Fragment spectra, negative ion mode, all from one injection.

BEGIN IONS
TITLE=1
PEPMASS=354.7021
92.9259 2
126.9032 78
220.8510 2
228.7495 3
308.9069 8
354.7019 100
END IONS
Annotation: Likely inorganic or metal-containing ion. Estimated probability 0.80. Observed at 18.1 min. Energy setting: 25.

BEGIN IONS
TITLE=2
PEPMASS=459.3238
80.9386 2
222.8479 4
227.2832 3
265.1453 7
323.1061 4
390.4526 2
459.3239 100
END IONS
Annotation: Best ion formula, uncertain: C32H43O2-. This ion alone may not settle the call. Observed at 18.1 min. Energy setting: 25.

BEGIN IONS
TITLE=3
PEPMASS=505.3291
110.9216 9
129.0009 8
164.9256 7
174.8939 7
299.1959 8
459.1303 37
459.3223 100 C32H43O2- (CH2O2 lost)
463.7419 6
END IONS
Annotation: Best ion formula, uncertain: C33H45O4-. This scan alone may not settle the call. Estimated probability 0.83. Observed at 18.1 min. Energy setting: 25.

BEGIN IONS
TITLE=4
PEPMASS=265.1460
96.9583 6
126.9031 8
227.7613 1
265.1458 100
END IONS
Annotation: Best ion formula, uncertain: C12H25O4S-. Observed at 18.1 min. Energy setting: 25.

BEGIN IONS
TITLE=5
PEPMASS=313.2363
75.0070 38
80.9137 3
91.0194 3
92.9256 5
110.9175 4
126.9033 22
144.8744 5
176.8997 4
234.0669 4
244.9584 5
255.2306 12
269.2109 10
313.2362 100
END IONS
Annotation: Best ion formula, uncertain: C18H33O4-. Observed at 18.1 min. Energy setting: 25.

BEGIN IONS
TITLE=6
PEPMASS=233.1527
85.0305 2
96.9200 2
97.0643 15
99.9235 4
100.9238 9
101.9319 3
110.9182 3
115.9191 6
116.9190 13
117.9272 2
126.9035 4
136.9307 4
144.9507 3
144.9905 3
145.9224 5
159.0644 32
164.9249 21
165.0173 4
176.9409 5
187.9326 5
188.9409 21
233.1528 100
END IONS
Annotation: Likely inorganic or metal-containing ion. This scan alone may not settle the call. Estimated probability 0.78. The spectrum may be mixed. Observed at 18.1 min. Energy setting: 25.

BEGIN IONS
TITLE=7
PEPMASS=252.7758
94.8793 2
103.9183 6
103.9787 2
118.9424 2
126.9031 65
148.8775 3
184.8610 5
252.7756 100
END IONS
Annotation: Likely inorganic or metal-containing ion. Estimated probability 0.80. Observed at 18.2 min. Energy setting: 25.

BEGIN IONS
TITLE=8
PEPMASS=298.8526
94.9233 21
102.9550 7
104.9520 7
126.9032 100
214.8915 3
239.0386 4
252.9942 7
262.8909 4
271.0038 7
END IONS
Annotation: Likely inorganic or metal-containing ion. Estimated probability 0.80. The spectrum may be mixed. Observed at 18.2 min. Energy setting: 25.

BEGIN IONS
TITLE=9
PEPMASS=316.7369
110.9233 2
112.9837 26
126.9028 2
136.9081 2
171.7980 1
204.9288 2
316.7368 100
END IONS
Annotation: Likely inorganic or metal-containing ion. Estimated probability 0.80. The spectrum may be mixed. Observed at 18.2 min. Energy setting: 25.

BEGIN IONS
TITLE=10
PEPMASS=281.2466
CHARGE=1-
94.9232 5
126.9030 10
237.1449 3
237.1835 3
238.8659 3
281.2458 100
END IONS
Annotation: Best ion formula, uncertain: C18H33O2-. This scan alone may not settle the call. Observed at 18.2 min. Energy setting: 25.

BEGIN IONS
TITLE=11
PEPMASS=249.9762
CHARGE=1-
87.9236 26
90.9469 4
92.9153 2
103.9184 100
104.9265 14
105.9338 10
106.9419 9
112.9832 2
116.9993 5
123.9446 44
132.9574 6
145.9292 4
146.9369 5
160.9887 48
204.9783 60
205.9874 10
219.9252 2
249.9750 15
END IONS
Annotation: Likely inorganic or metal-containing ion. Estimated probability 0.80. Observed at 18.2 min. Energy setting: 25.

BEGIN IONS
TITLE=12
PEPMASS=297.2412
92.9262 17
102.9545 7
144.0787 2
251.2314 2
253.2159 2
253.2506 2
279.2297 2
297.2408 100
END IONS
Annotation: Likely inorganic or metal-containing ion. Estimated probability 0.80. Observed at 18.2 min. Energy setting: 25.

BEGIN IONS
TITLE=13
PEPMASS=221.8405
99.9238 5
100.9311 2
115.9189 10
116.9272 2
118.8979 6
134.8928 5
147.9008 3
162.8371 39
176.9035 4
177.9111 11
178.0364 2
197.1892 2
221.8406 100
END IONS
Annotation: Likely inorganic or metal-containing ion. Estimated probability 0.80. Observed at 18.3 min. Energy setting: 25.

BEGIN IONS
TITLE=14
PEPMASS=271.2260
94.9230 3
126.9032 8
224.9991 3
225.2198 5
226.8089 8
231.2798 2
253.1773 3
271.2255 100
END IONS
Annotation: Composition C16H31O3-; not identified further. This scan alone may not settle the call. Observed at 18.3 min. Energy setting: 25.

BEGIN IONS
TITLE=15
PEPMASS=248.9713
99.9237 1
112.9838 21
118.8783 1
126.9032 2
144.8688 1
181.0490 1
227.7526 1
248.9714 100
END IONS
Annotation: Likely inorganic or metal-containing ion. Estimated probability 0.80. Observed at 18.3 min. Energy setting: 25.

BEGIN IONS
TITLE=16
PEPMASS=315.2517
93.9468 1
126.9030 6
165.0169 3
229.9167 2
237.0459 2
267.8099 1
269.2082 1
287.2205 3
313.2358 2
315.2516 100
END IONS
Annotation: Best ion formula, uncertain: C18H35O4-. This scan alone may not settle the call. Observed at 18.3 min. Energy setting: 25.

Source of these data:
Organism: Mus musculus
MS platform: Thermo Q Exactive Plus Orbitrap
Preparation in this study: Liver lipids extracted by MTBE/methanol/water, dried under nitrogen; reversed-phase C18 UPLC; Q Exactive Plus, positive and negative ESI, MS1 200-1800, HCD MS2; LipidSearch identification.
Time: 16 weeks
Genotype: wild type
Material: liver
Method: negative mode, reversed phase C18
Treatment: high-fat diet
Dataset: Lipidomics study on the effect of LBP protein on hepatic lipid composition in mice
